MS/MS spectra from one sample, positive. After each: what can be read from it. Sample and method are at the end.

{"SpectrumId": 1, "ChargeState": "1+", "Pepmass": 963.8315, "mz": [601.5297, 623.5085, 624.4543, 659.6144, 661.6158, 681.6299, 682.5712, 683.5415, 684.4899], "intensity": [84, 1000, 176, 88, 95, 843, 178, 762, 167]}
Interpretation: Composition C61H112NaO6+; not identified further. This scan alone may not settle the call. Much of the strong signal is not assigned to this ion. Retention 29.3 min.

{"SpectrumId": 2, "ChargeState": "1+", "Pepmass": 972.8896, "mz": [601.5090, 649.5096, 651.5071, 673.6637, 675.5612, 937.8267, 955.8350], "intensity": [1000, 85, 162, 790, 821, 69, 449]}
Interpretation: Best ion formula, uncertain: C62H118NO6+. Retention 29.7 min.

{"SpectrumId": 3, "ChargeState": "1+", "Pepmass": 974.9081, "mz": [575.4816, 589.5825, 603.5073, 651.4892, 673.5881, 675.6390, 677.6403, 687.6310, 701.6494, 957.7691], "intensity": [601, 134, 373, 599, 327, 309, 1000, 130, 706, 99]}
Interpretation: Composition C62H120NO6+; not identified further. Retention 30.7 min.

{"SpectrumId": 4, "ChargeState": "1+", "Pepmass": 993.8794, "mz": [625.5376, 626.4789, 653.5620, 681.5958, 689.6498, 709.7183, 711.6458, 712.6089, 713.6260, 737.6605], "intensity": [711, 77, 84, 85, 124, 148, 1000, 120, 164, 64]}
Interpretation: Composition C63H118NaO6+; not identified further. This scan alone may not settle the call. Retention 31.0 min.

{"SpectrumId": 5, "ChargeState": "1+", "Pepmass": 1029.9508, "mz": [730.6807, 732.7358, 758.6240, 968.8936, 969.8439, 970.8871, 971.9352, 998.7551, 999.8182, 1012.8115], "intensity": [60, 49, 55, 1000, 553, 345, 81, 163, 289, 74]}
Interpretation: Best ion formula, uncertain: C65H125N2O6+. Another ion of the same compound would help confirm this. Retention 31.0 min.

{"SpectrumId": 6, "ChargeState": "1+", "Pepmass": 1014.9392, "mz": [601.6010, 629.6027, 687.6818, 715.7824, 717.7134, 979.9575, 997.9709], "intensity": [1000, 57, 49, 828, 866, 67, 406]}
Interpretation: Best ion formula, uncertain: C65H124NO6+. Retention 31.1 min.

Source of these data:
Source: Homo sapiens
This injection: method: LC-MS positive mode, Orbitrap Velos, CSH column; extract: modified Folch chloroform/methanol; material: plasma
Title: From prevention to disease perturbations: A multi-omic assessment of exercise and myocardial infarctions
